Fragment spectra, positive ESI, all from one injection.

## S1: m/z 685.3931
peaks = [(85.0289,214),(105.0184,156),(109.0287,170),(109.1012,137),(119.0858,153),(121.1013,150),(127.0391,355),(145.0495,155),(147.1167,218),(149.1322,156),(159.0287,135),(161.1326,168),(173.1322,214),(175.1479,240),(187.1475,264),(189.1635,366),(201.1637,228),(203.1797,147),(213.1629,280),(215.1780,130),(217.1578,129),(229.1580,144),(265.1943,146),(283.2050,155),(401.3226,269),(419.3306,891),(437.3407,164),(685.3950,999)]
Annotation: Best ion formula, uncertain: C39H57O10+. Estimated probability 0.55. tR 352 s.
Peak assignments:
  685.3950 C39H57O10+ precursor
  437.3407 C30H45O2+
  419.3306 C30H43O+
  283.2050 C20H27O+
  265.1943 C20H25+
  229.1580 C16H21O+
  217.1578 C15H21O+
  213.1629 C16H21+
  203.1797 C15H23+
  201.1637 C15H21+
  189.1635 C14H21+
  187.1475 C14H19+
  175.1479 C13H19+
  173.1322 C13H17+
  161.1326 C12H17+
  159.0287 C6H7O5+
  149.1322 C11H17+
  147.1167 C11H15+
  145.0495 C6H9O4+
  127.0391 C6H7O3+
  119.0858 C9H11+
  109.1012 C8H13+
  109.0287 C6H5O2+
  105.0184 C3H5O4+
  85.0289 C4H5O2+

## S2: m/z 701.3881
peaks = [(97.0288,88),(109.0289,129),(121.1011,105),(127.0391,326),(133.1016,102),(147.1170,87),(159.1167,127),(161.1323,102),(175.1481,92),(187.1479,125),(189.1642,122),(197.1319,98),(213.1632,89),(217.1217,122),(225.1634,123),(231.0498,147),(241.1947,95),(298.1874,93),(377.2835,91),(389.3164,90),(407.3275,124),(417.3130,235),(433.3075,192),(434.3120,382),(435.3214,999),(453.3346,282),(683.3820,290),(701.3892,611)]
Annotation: Best ion formula, uncertain: C39H57O11+. tR 350 s.

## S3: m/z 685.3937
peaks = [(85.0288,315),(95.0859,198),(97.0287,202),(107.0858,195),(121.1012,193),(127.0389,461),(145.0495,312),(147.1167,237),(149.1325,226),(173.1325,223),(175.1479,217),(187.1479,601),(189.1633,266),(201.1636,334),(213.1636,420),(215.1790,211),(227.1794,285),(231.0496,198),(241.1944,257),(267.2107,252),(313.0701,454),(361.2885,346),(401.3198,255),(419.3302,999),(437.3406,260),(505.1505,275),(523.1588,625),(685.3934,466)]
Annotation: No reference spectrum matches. No formula scored well. Mass differences fit C12H20O10 to 361.2885. Fragments with one fitting formula: 173.1325 C13H17+, 149.1325 C11H17+, 147.1167 C11H15+, 145.0495 C6H9O4+, 127.0389 C6H7O3+, 107.0858 C8H11+, 97.0287 C5H5O2+, 95.0859 C7H11+, 85.0288 C4H5O2+. tR 350 s.

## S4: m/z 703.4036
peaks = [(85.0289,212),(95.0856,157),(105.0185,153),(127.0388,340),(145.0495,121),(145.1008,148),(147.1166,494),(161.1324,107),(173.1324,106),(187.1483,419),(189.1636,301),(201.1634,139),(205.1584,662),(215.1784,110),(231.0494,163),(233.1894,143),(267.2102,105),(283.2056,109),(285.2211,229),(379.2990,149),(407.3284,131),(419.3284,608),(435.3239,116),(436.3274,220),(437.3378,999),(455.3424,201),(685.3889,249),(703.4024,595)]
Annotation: Best ion formula, uncertain: C39H59O11+. Estimated probability 0.81. tR 353 s.
Peak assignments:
  703.4024 C39H59O11+ precursor
  435.3239 C30H43O2+
  379.2990 C27H39O+
  285.2211 C20H29O+
  283.2056 C20H27O+
  267.2102 C20H27+
  233.1894 C16H25O+
  231.0494 C9H11O7+
  215.1784 C16H23+
  205.1584 C14H21O+
  201.1634 C15H21+
  189.1636 C14H21+
  187.1483 C14H19+
  173.1324 C13H17+
  161.1324 C12H17+
  147.1166 C11H15+
  145.1008 C11H13+
  145.0495 C6H9O4+
  127.0388 C6H7O3+
  105.0185 C3H5O4+
  95.0856 C7H11+
  85.0289 C4H5O2+

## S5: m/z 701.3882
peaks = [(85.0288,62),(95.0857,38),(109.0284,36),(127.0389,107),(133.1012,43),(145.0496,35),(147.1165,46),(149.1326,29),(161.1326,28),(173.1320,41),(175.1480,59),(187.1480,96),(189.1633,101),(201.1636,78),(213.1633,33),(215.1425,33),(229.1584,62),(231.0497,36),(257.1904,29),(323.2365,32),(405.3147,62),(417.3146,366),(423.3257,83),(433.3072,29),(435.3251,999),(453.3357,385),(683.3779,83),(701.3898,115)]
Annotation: Best ion formula, uncertain: C39H57O11+. Estimated probability 0.90. tR 353 s.
Peak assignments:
  701.3898 C39H57O11+ precursor
  683.3779 C39H55O10+
  453.3357 C30H45O3+
  435.3251 C30H43O2+
  423.3257 C29H43O2+
  417.3146 C30H41O+
  405.3147 C29H41O+
  229.1584 C16H21O+
  201.1636 C15H21+
  189.1633 C14H21+
  187.1480 C14H19+
  175.1480 C13H19+
  173.1320 C13H17+
  147.1165 C11H15+
  133.1012 C10H13+
  127.0389 C6H7O3+
  85.0288 C4H5O2+

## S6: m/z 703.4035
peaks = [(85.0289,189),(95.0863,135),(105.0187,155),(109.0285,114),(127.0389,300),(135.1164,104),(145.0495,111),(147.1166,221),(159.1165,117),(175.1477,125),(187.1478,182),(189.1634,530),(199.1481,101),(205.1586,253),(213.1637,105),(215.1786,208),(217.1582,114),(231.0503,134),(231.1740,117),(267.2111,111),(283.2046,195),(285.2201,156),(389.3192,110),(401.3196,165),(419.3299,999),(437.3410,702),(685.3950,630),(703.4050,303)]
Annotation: Best ion formula, uncertain: C39H59O11+. Estimated probability 0.81. tR 352 s.
Peak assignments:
  703.4050 C39H59O11+ precursor
  685.3950 C39H57O10+
  437.3410 C30H45O2+
  419.3299 C30H43O+
  401.3196 C30H41+
  389.3192 C29H41+
  285.2201 C20H29O+
  283.2046 C20H27O+
  267.2111 C20H27+
  231.1740 C16H23O+
  231.0503 C9H11O7+
  217.1582 C15H21O+
  215.1786 C16H23+
  213.1637 C16H21+
  205.1586 C14H21O+
  199.1481 C15H19+
  189.1634 C14H21+
  187.1478 C14H19+
  175.1477 C13H19+
  159.1165 C12H15+
  147.1166 C11H15+
  145.0495 C6H9O4+
  135.1164 C10H15+
  127.0389 C6H7O3+
  109.0285 C6H5O2+
  105.0187 C3H5O4+
  95.0863 C7H11+
  85.0289 C4H5O2+

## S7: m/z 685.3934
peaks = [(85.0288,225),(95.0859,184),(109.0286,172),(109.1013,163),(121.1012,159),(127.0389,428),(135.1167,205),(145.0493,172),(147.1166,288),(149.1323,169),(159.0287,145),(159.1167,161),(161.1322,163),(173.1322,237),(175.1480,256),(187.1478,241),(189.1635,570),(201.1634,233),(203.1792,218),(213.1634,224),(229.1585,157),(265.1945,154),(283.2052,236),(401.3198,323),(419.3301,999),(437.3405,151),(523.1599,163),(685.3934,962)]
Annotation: Best ion formula, uncertain: C39H57O10+. Estimated probability 0.55. tR 351 s.
Peak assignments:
  685.3934 C39H57O10+ precursor
  437.3405 C30H45O2+
  419.3301 C30H43O+
  401.3198 C30H41+
  283.2052 C20H27O+
  265.1945 C20H25+
  229.1585 C16H21O+
  213.1634 C16H21+
  203.1792 C15H23+
  201.1634 C15H21+
  189.1635 C14H21+
  187.1478 C14H19+
  175.1480 C13H19+
  173.1322 C13H17+
  161.1322 C12H17+
  159.1167 C12H15+
  159.0287 C6H7O5+
  149.1323 C11H17+
  147.1166 C11H15+
  145.0493 C6H9O4+
  135.1167 C10H15+
  127.0389 C6H7O3+
  109.1013 C8H13+
  109.0286 C6H5O2+
  95.0859 C7H11+
  85.0288 C4H5O2+

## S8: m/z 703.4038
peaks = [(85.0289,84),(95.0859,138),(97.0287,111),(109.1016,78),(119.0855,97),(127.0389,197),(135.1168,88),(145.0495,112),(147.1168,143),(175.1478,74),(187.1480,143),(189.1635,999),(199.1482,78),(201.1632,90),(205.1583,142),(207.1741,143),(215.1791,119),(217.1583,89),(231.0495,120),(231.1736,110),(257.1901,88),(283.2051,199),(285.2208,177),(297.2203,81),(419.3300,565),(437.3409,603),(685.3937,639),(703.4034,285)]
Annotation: Best ion formula, uncertain: C39H59O11+. Estimated probability 0.81. tR 351 s.
Peak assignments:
  703.4034 C39H59O11+ precursor
  685.3937 C39H57O10+
  437.3409 C30H45O2+
  419.3300 C30H43O+
  297.2203 C21H29O+
  285.2208 C20H29O+
  283.2051 C20H27O+
  257.1901 C18H25O+
  231.1736 C16H23O+
  231.0495 C9H11O7+
  217.1583 C15H21O+
  215.1791 C16H23+
  207.1741 C14H23O+
  205.1583 C14H21O+
  201.1632 C15H21+
  199.1482 C15H19+
  189.1635 C14H21+
  187.1480 C14H19+
  175.1478 C13H19+
  147.1168 C11H15+
  145.0495 C6H9O4+
  135.1168 C10H15+
  127.0389 C6H7O3+
  119.0855 C9H11+
  109.1016 C8H13+
  97.0287 C5H5O2+
  95.0859 C7H11+
  85.0289 C4H5O2+

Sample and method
Species: Cladrastis kentukea
Instrument: Orbitrap Fusion
Study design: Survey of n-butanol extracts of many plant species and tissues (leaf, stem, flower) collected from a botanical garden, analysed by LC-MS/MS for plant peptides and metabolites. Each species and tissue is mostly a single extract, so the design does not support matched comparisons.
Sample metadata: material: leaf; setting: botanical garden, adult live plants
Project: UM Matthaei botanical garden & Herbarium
Tags: Plant peptides
